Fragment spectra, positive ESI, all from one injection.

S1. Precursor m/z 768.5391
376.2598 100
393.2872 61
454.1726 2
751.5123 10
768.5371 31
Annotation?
Tentative composition C42H70N7O6+. Another ion of the same compound would help confirm this. Elutes at 45 s.
Peak formulas, by exact mass: 768.5371 = precursor; 751.5123 = C42H67N6O6+ loss of NH3; 376.2598 = C21H34N3O3+

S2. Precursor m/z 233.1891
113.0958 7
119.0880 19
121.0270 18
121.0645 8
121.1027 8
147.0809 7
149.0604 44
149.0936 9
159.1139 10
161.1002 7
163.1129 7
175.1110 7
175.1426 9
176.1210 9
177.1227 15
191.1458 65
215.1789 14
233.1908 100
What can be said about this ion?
The ion is C16H25O+. A better scan would help confirm this. Elutes at 59 s.

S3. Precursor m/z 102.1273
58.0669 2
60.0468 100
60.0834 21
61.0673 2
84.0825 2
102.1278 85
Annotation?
Tentative composition C6H16N+. Elutes at 63 s.

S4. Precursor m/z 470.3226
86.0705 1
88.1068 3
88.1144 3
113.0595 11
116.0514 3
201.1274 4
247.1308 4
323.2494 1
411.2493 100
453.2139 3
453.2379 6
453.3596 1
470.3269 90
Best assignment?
Neutral losses: C3H9N to 411.2493. Formula candidates: C24H44N3O6+ (65% of fragment height). Elutes at 80 s.

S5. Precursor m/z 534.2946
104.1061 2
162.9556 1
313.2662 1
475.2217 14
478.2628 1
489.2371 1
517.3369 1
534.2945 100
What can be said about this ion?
Likely formula C24H50NO7P ([M+K]+, ion C24H50KNO7P+). Likely class: Glycerophospholipids. A better scan would help confirm this. Elutes at 91 s.
Peak formulas, by exact mass: 534.2945 = precursor; 489.2371 = C22H43KO7P+ loss of C2H7N; 475.2217 = C21H41KO7P+ loss of C3H9N; 162.9556 = C2H5KO4P+; 104.1061 = C5H14NO+

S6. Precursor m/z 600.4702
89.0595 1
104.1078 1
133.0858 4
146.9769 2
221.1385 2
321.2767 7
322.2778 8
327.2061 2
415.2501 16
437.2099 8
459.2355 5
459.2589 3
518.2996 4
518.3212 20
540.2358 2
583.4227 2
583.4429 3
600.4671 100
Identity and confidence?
The ion is C30H66NO10+. Elutes at 91 s.

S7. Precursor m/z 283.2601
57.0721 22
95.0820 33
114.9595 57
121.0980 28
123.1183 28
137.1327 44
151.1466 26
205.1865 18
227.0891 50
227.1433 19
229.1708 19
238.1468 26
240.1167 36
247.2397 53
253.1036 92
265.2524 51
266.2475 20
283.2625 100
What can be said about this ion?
Neutral losses: 2 H2O to 247.2397. Elutes at 92 s.

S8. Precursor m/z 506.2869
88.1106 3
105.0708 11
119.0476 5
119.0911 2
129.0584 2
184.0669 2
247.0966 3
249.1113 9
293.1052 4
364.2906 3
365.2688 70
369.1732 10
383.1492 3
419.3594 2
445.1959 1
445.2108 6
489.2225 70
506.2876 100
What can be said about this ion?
Neutral losses: C2H8NO4P to 365.2688. Low-mass fragments fit 105.0708 C8H9+. Elutes at 93 s.

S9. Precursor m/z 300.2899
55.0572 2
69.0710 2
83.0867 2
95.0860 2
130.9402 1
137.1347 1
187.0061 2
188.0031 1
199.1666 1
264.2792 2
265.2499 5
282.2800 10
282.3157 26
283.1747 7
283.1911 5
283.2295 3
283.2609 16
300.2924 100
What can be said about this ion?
Neutral losses: H2O to 282.2800. Low-mass fragments fit 95.0860 C7H11+. Elutes at 151 s.

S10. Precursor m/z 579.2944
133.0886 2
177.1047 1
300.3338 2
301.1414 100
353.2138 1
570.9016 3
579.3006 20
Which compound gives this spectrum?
Tentative composition C32H44NaO8+. A better scan would help confirm this. Elutes at 157 s.

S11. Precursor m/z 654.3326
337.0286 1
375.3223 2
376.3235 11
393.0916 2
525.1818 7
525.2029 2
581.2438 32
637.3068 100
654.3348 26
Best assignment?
[M+NH4]+ of C33H50O8P2; best candidate, uncertain: CC(C)(C)c1ccc(OP2(=O)OCC3(CO2)COP(=O)(Oc2ccc(C(C)(C)C)cc2C(C)(C)C)OC3)c(C(C)(C)C)c1. Elutes at 165 s.
Peak formulas, by exact mass: 654.3348 = precursor; 637.3068 = C33H51O8P2+ loss of NH3; 581.2438 = C29H43O8P2+ loss of C4H11N; 525.1818 = C25H35O8P2+
Chance of each structure for C33H50O8P2 [M+NH4]+: CC(C)(C)c1ccc(OP2(=O)OCC3(CO2)COP(=O)(Oc2ccc(C(C)(C)C)cc2C(C)(C)C)OC3)c(C(C)(C)C)c1: 0.62; not listed: 0.38

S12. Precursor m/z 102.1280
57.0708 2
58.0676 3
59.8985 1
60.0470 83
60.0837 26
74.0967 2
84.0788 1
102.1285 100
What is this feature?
Tentative composition C6H16N+. Elutes at 171 s.

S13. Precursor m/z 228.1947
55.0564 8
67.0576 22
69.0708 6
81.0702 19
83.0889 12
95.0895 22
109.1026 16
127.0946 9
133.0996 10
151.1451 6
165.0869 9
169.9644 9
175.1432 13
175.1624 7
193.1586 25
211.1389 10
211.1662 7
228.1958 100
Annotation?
Tentative composition C13H26NO2+. Elutes at 186 s.

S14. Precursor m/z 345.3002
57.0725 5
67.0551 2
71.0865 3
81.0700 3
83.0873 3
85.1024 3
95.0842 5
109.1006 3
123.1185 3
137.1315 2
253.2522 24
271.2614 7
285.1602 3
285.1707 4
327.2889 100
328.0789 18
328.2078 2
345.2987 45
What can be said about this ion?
Tentatively the lipid MG 17:0 (C20H40O4, [M+H]+). Elutes at 187 s.
Peak formulas, by exact mass: 345.2987 = precursor; 327.2889 = C20H39O3+ loss of H2O; 271.2614 = C17H35O2+ loss of C3H6O2; 253.2522 = C17H33O+ loss of C3H8O3

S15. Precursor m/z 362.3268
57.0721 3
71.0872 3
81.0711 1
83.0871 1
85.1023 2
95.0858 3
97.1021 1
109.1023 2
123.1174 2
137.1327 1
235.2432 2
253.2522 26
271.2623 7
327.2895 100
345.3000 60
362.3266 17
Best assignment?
Probably MG 17:0, C20H40O4, as [M+NH4]+. Elutes at 187 s.
Peak formulas, by exact mass: 362.3266 = precursor; 345.3000 = C20H41O4+ loss of NH3; 327.2895 = C20H39O3+ loss of H2O + NH3; 271.2623 = C17H35O2+ loss of C3H9NO2; 253.2522 = C17H33O+

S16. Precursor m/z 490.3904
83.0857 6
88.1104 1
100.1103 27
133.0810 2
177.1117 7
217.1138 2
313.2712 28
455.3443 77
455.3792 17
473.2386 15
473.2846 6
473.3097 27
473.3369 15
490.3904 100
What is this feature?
Tentative composition C30H52NO4+. A better scan would help confirm this. Elutes at 201 s.

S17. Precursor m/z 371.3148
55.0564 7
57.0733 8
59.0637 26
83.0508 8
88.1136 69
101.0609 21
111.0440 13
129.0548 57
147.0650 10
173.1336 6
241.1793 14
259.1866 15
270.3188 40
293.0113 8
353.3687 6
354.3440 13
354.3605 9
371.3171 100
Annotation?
Likely formula C22H42O4 ([M+H]+, ion C22H43O4+). Elutes at 205 s.

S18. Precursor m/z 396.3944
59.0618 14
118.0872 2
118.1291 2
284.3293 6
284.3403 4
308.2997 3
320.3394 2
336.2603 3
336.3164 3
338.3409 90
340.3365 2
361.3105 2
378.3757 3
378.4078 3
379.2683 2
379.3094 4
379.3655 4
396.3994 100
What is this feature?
Formula candidates: C24H50N3O+ (33% of fragment height). The first would be C24H49N3O as [M+H]+. Assuming C24H50N3O+: peaks explained: 379.3655 C24H47N2O+, 338.3409 C22H44NO+, 284.3293 C19H42N+. Elutes at 253 s.

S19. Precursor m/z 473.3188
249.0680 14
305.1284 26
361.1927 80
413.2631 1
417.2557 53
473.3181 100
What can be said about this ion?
Tentative composition C29H46O3P+. Likely class: Benzene and substituted derivatives. Elutes at 284 s.
Peak formulas, by exact mass: 473.3181 = precursor; 417.2557 = C25H38O3P+ loss of C4H8; 361.1927 = C21H30O3P+; 305.1284 = C17H22O3P+; 249.0680 = C13H14O3P+
Chance of each structure for C29H45O3P [M+H]+: CC(C)(C)c1ccc(OP(C)(=O)Oc2ccc(C(C)(C)C)cc2C(C)(C)C)c(C(C)(C)C)c1: 0.30; bis(2,4-ditert-butylphenyl) methyl phosphite, COP(Oc1ccc(C(C)(C)C)cc1C(C)(C)C)Oc1ccc(C(C)(C)C)cc1C(C)(C)C: 0.11; Cc1cc(C(C)(C)C)c(OP(O)Oc2ccc(C(C)(C)C)cc2C(C)(C)C)c(C(C)(C)C)c1: 0.04; Cc1cc(C(C)(C)C)cc(C(C)(C)C)c1OP(O)Oc1ccc(C(C)(C)C)cc1C(C)(C)C: 0.03; not listed: 0.52

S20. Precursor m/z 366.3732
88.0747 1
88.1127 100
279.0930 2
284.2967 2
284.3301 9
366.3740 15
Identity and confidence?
[M+H]+ of C24H47NO; a weak lead is N-pentylnonadec-9-enamide, CCCCCCCCCC=CCCCCCCCC(=O)NCCCCC or something close to it. A better scan would help confirm this. Elutes at 302 s.
Peak formulas, by exact mass: 366.3740 = precursor; 284.3301 = C19H42N+ loss of C5H6O; 88.1127 = C5H14N+
Chance of each structure for C24H47NO [M+H]+: N-pentylnonadec-9-enamide, CCCCCCCCCC=CCCCCCCCC(=O)NCCCCC: 0.14; not listed: 0.86

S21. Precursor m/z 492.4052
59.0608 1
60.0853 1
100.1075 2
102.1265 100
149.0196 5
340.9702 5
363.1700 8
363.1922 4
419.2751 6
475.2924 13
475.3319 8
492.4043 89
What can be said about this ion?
Tentative composition C30H54NO4+. A better scan would help confirm this. Elutes at 305 s.

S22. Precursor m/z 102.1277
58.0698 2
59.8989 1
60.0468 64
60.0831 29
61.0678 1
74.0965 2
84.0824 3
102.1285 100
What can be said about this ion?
Tentative composition C6H16N+. Elutes at 311 s.

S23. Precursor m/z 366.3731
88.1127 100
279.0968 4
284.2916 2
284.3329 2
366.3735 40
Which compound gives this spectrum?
[M+H]+ of C24H47NO; a weak lead is N-pentylnonadec-9-enamide, CCCCCCCCCC=CCCCCCCCC(=O)NCCCCC or something close to it. A better scan would help confirm this. Elutes at 312 s.
Peak formulas, by exact mass: 366.3735 = precursor; 88.1127 = C5H14N+
Chance of each structure for C24H47NO [M+H]+: N-pentylnonadec-9-enamide, CCCCCCCCCC=CCCCCCCCC(=O)NCCCCC: 0.14; not listed: 0.86

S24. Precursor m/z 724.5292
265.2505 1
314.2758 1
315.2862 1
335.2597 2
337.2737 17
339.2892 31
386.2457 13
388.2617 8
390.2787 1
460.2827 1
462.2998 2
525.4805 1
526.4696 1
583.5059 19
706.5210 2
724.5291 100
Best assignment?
Tentatively the lipid PE O-36:5 (C41H74NO7P, [M+H]+). Elutes at 387 s.
Peak formulas, by exact mass: 724.5291 = precursor; 706.5210 = C41H73NO6P+ loss of H2O; 583.5059 = C39H67O3+; 462.2998 = C23H45NO6P+; 460.2827 = C23H43NO6P+; 339.2892 = C21H39O3+; 337.2737 = C21H37O3+; 335.2597 = C21H35O3+

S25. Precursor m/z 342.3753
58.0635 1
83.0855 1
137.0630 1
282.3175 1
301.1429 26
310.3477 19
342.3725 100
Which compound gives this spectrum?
Tentative composition C22H48NO+. Elutes at 449 s.

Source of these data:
Source: Mus musculus
Study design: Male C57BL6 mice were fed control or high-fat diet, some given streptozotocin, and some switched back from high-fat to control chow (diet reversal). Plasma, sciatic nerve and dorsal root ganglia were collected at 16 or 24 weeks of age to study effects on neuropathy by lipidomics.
Time: 24 weeks of age
Treatment: high-fat diet, diet reversed to control
Strain: C57BL/6
Material: sciatic nerve
Dataset: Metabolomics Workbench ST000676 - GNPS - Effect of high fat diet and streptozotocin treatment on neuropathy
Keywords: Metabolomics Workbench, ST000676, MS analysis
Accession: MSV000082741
